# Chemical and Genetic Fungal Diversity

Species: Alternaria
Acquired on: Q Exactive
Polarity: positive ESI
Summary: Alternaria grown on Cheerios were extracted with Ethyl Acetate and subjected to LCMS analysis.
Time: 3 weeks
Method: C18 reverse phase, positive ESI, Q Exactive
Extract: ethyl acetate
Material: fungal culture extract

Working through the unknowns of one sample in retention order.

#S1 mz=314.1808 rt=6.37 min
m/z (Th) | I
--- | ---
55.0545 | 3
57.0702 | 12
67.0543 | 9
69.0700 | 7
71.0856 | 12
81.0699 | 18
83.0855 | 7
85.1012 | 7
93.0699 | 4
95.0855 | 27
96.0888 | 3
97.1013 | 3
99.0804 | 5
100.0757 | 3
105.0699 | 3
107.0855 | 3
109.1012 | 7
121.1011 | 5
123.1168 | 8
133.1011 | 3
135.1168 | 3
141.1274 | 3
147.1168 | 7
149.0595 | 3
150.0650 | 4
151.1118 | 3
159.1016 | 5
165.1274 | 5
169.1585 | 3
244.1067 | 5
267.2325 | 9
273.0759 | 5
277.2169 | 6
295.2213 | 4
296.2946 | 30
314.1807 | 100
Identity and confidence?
Tentative composition C12H28NO8+. This spectrum alone may not be enough to confirm it.
Assigned peaks: 55.0545 = C4H7+; 57.0702 = C4H9+; 67.0543 = C5H7+; 69.0700 = C5H9+; 71.0856 = C5H11+; 81.0699 = C6H9+; 83.0855 = C6H11+; 85.1012 = C6H13+; 93.0699 = C7H9+; 95.0855 = C7H11+; 97.1013 = C7H13+; 99.0804 = C6H11O+; 105.0699 = C8H9+; 107.0855 = C8H11+; 109.1012 = C8H13+; 123.1168 = C9H15+; 135.1168 = C10H15+; 141.1274 = C9H17O+; 147.1168 = C11H15+; 149.0595 = C9H9O2+; 151.1118 = C10H15O+; 159.1016 = C8H15O3+; 165.1274 = C11H17O+; 169.1585 = C11H21O+; 314.1807 = C12H28NO8+ precursor

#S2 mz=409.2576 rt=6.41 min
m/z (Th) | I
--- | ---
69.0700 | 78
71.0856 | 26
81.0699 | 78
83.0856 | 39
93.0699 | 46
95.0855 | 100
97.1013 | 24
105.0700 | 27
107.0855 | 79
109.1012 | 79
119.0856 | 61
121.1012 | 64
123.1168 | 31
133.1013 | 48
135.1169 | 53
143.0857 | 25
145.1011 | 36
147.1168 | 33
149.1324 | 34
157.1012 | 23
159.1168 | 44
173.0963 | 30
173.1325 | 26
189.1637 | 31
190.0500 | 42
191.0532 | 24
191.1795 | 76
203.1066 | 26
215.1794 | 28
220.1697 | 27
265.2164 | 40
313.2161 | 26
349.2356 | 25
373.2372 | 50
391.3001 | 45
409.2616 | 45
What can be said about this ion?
Tentative composition C23H37O6+. A better scan would help confirm this.
Assigned peaks: 69.0700 = C5H9+; 71.0856 = C5H11+; 81.0699 = C6H9+; 83.0856 = C6H11+; 93.0699 = C7H9+; 95.0855 = C7H11+; 97.1013 = C7H13+; 105.0700 = C8H9+; 107.0855 = C8H11+; 109.1012 = C8H13+; 119.0856 = C9H11+; 123.1168 = C9H15+; 135.1169 = C10H15+; 143.0857 = C11H11+; 145.1011 = C11H13+; 147.1168 = C11H15+; 149.1324 = C11H17+; 157.1012 = C12H13+; 159.1168 = C12H15+; 173.0963 = C12H13O+; 173.1325 = C13H17+; 189.1637 = C14H21+; 191.1795 = C14H23+; 203.1066 = C13H15O2+; 215.1794 = C16H23+; 265.2164 = C17H29O2+; 313.2161 = C21H29O2+; 373.2372 = C23H33O4+; 409.2616 = C23H37O6+ precursor

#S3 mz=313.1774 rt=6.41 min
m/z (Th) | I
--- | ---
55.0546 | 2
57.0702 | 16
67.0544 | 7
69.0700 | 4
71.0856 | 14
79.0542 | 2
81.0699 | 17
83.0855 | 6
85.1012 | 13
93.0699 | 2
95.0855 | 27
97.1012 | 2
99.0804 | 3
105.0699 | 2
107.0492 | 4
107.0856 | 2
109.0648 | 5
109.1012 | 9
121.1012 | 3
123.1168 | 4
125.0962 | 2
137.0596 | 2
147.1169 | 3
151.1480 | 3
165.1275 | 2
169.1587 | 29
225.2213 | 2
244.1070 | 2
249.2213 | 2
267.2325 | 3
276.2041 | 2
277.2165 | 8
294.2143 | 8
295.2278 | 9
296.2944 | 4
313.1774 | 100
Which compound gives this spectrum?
Likely formula C18H26O3 ([M+Na]+, ion C18H26NaO3+). A better scan would help confirm this.
Assigned peaks: 55.0546 = C4H7+; 57.0702 = C4H9+; 67.0544 = C5H7+; 69.0700 = C5H9+; 71.0856 = C5H11+; 79.0542 = C6H7+; 81.0699 = C6H9+; 83.0855 = C6H11+; 85.1012 = C6H13+; 93.0699 = C7H9+; 95.0855 = C7H11+; 97.1012 = C7H13+; 99.0804 = C6H11O+; 105.0699 = C8H9+; 107.0492 = C7H7O+; 107.0856 = C8H11+; 109.0648 = C7H9O+; 109.1012 = C8H13+; 123.1168 = C9H15+; 125.0962 = C8H13O+; 137.0596 = C8H9O2+; 147.1169 = C11H15+; 151.1480 = C11H19+; 165.1275 = C11H17O+; 169.1587 = C11H21O+; 313.1774 = C18H26NaO3+ precursor

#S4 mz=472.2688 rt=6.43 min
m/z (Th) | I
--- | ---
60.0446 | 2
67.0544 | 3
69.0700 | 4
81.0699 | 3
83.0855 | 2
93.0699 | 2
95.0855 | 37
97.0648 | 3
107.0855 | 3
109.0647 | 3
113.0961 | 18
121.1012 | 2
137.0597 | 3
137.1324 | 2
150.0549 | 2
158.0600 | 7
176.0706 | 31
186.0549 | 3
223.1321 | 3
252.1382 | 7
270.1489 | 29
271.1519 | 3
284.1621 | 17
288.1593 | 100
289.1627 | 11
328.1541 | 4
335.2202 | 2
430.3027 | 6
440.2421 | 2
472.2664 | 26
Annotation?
Tentative composition C27H38NO6+.
Assigned peaks: 69.0700 = C5H9+; 95.0855 = C7H11+; 113.0961 = C7H13O+; 158.0600 = C10H8NO+; 176.0706 = C10H10NO2+; 252.1382 = C17H18NO+; 270.1489 = C17H20NO2+; 284.1621 = C15H24O5+•; 288.1593 = C17H22NO3+; 472.2664 = C27H38NO6+ precursor

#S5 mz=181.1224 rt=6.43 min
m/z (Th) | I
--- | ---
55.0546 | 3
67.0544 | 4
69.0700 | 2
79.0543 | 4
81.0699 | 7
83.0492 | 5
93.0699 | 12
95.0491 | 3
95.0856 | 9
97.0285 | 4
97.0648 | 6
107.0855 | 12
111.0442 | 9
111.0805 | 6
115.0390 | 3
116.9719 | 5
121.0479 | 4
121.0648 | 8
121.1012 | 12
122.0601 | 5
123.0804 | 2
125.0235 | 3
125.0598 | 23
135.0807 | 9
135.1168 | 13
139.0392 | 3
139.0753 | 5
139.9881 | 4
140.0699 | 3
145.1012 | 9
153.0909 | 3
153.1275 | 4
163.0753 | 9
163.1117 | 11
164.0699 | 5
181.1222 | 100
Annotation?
The ion is C11H17O2+. A better scan would help confirm this.
Assigned peaks: 55.0546 = C4H7+; 67.0544 = C5H7+; 69.0700 = C5H9+; 79.0543 = C6H7+; 81.0699 = C6H9+; 83.0492 = C5H7O+; 93.0699 = C7H9+; 95.0491 = C6H7O+; 95.0856 = C7H11+; 97.0285 = C5H5O2+; 97.0648 = C6H9O+; 107.0855 = C8H11+; 111.0442 = C6H7O2+; 111.0805 = C7H11O+; 121.0648 = C8H9O+; 123.0804 = C8H11O+; 125.0598 = C7H9O2+; 135.0807 = C9H11O+; 135.1168 = C10H15+; 139.0753 = C8H11O2+; 145.1012 = C11H13+; 153.0909 = C9H13O2+; 153.1275 = C10H17O+; 163.1117 = C11H15O+; 181.1222 = C11H17O2+ precursor
Ranked candidates for C11H16O2 [M+H]+: 0.25 Dihydroactinidiolide, CC1(C)CCCC2(C)OC(=O)C=C12; 0.75 other

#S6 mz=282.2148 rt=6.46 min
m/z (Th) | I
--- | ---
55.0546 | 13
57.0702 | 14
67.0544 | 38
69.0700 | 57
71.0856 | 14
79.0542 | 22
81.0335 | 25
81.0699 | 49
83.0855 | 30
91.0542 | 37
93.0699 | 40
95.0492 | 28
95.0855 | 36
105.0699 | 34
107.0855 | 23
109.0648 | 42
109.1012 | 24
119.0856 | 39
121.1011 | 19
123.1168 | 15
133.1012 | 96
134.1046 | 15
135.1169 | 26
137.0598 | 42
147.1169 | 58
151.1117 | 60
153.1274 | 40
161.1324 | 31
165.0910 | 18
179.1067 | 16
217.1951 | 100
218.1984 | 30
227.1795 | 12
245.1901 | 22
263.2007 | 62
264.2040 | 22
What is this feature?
Tentative composition C17H29O3+. The selected precursor is its M+1 isotope peak.

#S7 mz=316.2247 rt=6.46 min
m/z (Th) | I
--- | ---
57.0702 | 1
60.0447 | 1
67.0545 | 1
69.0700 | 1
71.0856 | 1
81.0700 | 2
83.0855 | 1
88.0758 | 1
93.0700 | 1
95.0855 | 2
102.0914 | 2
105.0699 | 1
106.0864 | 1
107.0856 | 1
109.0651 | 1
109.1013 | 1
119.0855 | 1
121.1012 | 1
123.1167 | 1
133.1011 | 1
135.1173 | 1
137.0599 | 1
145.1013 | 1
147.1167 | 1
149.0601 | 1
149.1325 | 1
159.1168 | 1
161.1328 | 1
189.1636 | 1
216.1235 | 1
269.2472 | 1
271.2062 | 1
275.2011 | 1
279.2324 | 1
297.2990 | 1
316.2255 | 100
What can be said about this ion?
Fragments with one fitting formula: 161.1328 C12H17+, 149.1325 C11H17+, 147.1167 C11H15+, 137.0599 C8H9O2+, 135.1173 C10H15+, 123.1167 C9H15+, 119.0855 C9H11+, 109.1013 C8H13+, 109.0651 C7H9O+, 107.0856 C8H11+, 106.0864 C4H12NO2+, 105.0699 C8H9+, 102.0914 C5H12NO+, 95.0855 C7H11+, 93.0700 C7H9+, 88.0758 C4H10NO+, 83.0855 C6H11+, 81.0700 C6H9+, 71.0856 C5H11+, 69.0700 C5H9+, 67.0545 C5H7+, 60.0447 C2H6NO+, 57.0702 C4H9+. No formula scored well. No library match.

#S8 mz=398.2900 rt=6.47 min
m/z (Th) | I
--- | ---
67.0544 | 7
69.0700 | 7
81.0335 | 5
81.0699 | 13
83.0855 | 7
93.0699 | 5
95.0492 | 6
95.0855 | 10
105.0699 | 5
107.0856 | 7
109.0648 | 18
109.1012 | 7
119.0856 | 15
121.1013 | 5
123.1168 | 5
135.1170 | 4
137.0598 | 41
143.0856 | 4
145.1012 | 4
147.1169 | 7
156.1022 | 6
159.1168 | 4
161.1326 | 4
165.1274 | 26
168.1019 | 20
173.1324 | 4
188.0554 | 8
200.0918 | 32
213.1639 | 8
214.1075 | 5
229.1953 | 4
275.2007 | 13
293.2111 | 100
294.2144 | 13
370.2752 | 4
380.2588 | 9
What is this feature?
Tentative composition C22H40NO5+.
Assigned peaks: 67.0544 = C5H7+; 69.0700 = C5H9+; 81.0335 = C5H5O+; 81.0699 = C6H9+; 83.0855 = C6H11+; 93.0699 = C7H9+; 95.0492 = C6H7O+; 95.0855 = C7H11+; 105.0699 = C8H9+; 107.0856 = C8H11+; 109.0648 = C7H9O+; 109.1012 = C8H13+; 119.0856 = C9H11+; 123.1168 = C9H15+; 135.1170 = C10H15+; 137.0598 = C8H9O2+; 143.0856 = C11H11+; 147.1169 = C11H15+; 156.1022 = C8H14NO2+; 161.1326 = C12H17+; 165.1274 = C11H17O+; 168.1019 = C9H14NO2+; 188.0554 = C7H10NO5+; 200.0918 = C9H14NO4+; 213.1639 = C16H21+; 214.1075 = C10H16NO4+; 293.2111 = C18H29O3+

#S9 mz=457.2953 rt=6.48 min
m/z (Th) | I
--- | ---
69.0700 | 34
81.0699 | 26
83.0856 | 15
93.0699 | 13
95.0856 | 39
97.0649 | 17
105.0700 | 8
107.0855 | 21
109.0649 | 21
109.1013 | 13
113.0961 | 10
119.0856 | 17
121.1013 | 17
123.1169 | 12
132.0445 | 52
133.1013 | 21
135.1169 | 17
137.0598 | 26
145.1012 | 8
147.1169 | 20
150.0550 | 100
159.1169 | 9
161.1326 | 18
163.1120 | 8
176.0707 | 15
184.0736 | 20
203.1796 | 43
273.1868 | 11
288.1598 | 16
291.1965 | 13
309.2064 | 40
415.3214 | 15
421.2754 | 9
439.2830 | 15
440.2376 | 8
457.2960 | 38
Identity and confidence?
Likely formula C28H40O5 ([M+H]+, ion C28H41O5+). A better scan would help confirm this.
Assigned peaks: 69.0700 = C5H9+; 81.0699 = C6H9+; 83.0856 = C6H11+; 93.0699 = C7H9+; 95.0856 = C7H11+; 97.0649 = C6H9O+; 105.0700 = C8H9+; 107.0855 = C8H11+; 109.0649 = C7H9O+; 109.1013 = C8H13+; 113.0961 = C7H13O+; 119.0856 = C9H11+; 123.1169 = C9H15+; 135.1169 = C10H15+; 137.0598 = C8H9O2+; 145.1012 = C11H13+; 147.1169 = C11H15+; 159.1169 = C12H15+; 161.1326 = C12H17+; 163.1120 = C11H15O+; 184.0736 = C9H12O4+•; 203.1796 = C15H23+; 291.1965 = C18H27O3+; 309.2064 = C18H29O4+; 421.2754 = C28H37O3+; 439.2830 = C28H39O4+; 457.2960 = C28H41O5+ precursor

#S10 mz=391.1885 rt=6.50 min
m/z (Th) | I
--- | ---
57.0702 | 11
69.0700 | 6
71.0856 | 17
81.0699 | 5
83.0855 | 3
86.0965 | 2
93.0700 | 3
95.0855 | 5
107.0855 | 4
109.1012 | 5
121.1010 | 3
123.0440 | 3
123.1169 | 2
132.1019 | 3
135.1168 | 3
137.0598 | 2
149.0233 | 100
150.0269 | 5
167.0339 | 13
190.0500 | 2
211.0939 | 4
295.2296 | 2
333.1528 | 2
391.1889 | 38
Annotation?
Tentative composition C23H28NaO4+. This ion alone may not settle the call.
Assigned peaks: 57.0702 = C4H9+; 69.0700 = C5H9+; 71.0856 = C5H11+; 81.0699 = C6H9+; 95.0855 = C7H11+; 109.1012 = C8H13+; 149.0233 = C8H5O3+; 167.0339 = C8H7O4+; 211.0939 = C9H16NaO4+; 391.1889 = C23H28NaO4+ precursor

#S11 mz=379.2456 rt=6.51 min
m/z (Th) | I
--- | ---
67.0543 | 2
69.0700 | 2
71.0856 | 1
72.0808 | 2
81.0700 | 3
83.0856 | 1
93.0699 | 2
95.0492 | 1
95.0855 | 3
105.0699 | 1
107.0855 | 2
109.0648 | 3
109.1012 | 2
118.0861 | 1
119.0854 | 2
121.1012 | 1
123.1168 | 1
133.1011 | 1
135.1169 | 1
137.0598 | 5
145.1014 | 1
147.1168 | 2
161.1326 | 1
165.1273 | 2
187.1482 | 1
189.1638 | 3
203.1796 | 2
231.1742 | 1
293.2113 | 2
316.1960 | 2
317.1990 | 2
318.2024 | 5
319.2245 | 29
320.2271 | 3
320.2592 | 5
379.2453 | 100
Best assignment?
Tentative composition C20H36NaO5+.
Assigned peaks: 67.0543 = C5H7+; 69.0700 = C5H9+; 71.0856 = C5H11+; 81.0700 = C6H9+; 83.0856 = C6H11+; 93.0699 = C7H9+; 95.0855 = C7H11+; 107.0855 = C8H11+; 109.0648 = C7H9O+; 109.1012 = C8H13+; 119.0854 = C9H11+; 123.1168 = C9H15+; 137.0598 = C8H9O2+; 147.1168 = C11H15+; 165.1273 = C11H17O+; 189.1638 = C14H21+; 203.1796 = C15H23+; 293.2113 = C18H29O3+; 319.2245 = C18H32NaO3+; 379.2453 = C20H36NaO5+ precursor
Ranked candidates for C20H36O5 [M+Na]+: 0.10 PGF1alpha (LMFA03010137), CCCCCC(O)C=CC1C(O)CC(O)C1CCCCCCC(=O)O; 0.90 other

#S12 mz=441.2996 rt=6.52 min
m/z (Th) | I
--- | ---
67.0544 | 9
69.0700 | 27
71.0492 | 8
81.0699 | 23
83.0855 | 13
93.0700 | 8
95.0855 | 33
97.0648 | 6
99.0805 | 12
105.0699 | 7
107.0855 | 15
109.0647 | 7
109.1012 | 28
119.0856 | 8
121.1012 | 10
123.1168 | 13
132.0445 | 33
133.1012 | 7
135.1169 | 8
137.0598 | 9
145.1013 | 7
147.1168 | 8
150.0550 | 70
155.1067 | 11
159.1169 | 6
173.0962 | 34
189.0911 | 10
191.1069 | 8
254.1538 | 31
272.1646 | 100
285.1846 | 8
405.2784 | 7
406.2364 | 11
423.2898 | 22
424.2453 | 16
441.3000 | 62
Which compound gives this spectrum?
The ion is C28H41O4+. A better scan would help confirm this.

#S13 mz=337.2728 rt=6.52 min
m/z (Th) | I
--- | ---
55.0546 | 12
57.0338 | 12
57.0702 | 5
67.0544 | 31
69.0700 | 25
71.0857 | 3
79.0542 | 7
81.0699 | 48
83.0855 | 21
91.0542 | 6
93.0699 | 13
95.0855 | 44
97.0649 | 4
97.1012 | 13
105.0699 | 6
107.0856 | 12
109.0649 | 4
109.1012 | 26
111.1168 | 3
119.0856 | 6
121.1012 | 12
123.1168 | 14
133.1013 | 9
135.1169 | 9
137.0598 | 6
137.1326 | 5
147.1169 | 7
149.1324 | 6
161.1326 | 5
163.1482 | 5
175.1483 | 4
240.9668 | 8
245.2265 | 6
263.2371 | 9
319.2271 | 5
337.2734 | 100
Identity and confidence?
Probably MG 18:2, C21H38O4, as [M+H-H2O]+.
Assigned peaks: 55.0546 = C4H7+; 57.0338 = C3H5O+; 57.0702 = C4H9+; 67.0544 = C5H7+; 69.0700 = C5H9+; 71.0857 = C5H11+; 79.0542 = C6H7+; 81.0699 = C6H9+; 83.0855 = C6H11+; 91.0542 = C7H7+; 93.0699 = C7H9+; 95.0855 = C7H11+; 97.0649 = C6H9O+; 97.1012 = C7H13+; 105.0699 = C8H9+; 107.0856 = C8H11+; 109.0649 = C7H9O+; 109.1012 = C8H13+; 111.1168 = C8H15+; 119.0856 = C9H11+; 123.1168 = C9H15+; 135.1169 = C10H15+; 137.0598 = C8H9O2+; 137.1326 = C10H17+; 147.1169 = C11H15+; 149.1324 = C11H17+; 161.1326 = C12H17+; 163.1482 = C12H19+; 175.1483 = C13H19+; 245.2265 = C18H29+; 263.2371 = C18H31O+; 337.2734 = C21H37O3+ precursor

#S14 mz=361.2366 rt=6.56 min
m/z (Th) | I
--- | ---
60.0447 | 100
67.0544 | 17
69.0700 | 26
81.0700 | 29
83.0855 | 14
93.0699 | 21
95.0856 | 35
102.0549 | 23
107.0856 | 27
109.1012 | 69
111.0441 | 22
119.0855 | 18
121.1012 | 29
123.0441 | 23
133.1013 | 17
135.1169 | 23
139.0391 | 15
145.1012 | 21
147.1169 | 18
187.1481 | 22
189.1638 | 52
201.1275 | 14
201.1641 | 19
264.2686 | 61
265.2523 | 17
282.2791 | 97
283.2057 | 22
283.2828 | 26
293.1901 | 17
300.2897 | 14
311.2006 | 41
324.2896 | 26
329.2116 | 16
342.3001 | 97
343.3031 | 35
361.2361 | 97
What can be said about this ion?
Likely formula C22H32O4 ([M+H]+, ion C22H33O4+).
Assigned peaks: 67.0544 = C5H7+; 69.0700 = C5H9+; 81.0700 = C6H9+; 83.0855 = C6H11+; 93.0699 = C7H9+; 95.0856 = C7H11+; 107.0856 = C8H11+; 109.1012 = C8H13+; 111.0441 = C6H7O2+; 119.0855 = C9H11+; 123.0441 = C7H7O2+; 135.1169 = C10H15+; 139.0391 = C7H7O3+; 145.1012 = C11H13+; 147.1169 = C11H15+; 187.1481 = C14H19+; 189.1638 = C14H21+; 201.1275 = C14H17O+; 201.1641 = C15H21+; 283.2057 = C20H27O+; 293.1901 = C21H25O+; 311.2006 = C21H27O2+; 329.2116 = C21H29O3+; 361.2361 = C22H33O4+ precursor
Ranked candidates for C22H32O4 [M+H]+: 0.18 Guignardone Y, COC1CC(O)C2=C(CC3C(C(C)=CCC=C(C)C)CCC3(C)O2)C1=O; 0.82 other

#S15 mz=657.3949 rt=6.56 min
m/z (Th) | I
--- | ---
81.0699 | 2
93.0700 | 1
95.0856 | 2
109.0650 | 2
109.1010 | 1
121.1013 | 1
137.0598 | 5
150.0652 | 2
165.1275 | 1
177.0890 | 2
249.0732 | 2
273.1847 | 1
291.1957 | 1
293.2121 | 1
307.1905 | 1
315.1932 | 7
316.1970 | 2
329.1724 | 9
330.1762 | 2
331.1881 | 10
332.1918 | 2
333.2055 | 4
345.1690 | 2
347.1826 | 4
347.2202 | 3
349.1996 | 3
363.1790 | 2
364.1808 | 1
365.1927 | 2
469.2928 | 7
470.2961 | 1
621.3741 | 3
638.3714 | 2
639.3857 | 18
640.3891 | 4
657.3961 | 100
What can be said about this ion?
Neutral losses: H2O to 639.3857, 2 H2O to 621.3741. Fragments with one fitting formula: 165.1275 C11H17O+, 137.0598 C8H9O2+, 109.1010 C8H13+, 109.0650 C7H9O+, 95.0856 C7H11+, 93.0700 C7H9+, 81.0699 C6H9+. Candidate ion formulas, none certain: C36H58NaO9+ (88% of fragment height). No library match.

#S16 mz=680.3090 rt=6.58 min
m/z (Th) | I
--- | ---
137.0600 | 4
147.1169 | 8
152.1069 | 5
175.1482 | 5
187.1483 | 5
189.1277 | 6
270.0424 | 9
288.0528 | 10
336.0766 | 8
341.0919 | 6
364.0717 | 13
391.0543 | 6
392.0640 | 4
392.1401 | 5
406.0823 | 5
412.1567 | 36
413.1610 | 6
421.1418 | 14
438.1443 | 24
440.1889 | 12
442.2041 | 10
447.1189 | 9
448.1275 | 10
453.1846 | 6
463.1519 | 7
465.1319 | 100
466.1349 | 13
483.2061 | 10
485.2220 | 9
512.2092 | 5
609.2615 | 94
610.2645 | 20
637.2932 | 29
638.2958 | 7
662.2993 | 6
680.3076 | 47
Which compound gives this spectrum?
Fragments with one fitting formula: 147.1169 C11H15+. No formula scored well. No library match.
